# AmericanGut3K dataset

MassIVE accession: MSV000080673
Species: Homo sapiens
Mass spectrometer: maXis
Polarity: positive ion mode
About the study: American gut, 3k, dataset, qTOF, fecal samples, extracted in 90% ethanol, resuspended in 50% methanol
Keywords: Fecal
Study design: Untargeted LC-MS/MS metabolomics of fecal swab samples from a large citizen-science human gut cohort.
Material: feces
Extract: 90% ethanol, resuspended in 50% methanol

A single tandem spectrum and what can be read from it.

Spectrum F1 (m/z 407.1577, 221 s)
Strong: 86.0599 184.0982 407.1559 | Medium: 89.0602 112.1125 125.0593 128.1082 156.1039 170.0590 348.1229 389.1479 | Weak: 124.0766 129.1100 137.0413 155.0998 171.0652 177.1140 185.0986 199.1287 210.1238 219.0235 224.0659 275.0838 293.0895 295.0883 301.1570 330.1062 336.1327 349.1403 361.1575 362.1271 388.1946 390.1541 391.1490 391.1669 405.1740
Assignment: Ion formula probably C21H24N2NaO5+.
Peak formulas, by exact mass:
407.1559 = C21H24N2NaO5+ precursor
390.1541 = C21H23N2NaO4+•
389.1479 = C21H22N2NaO4+ (H2O lost)
349.1403 = C20H22NaO4+ (CH2N2O lost)
348.1229 = C21H18NO4+ (H6NNaO lost)
301.1570 = C20H22NaO+
293.0895 = C15H14N2NaO3+
184.0982 = C10H13N2Na+•
125.0593 = C7H9O2+
124.0766 = C7H10NO+
112.1125 = C7H14N+
86.0599 = C4H8NO+
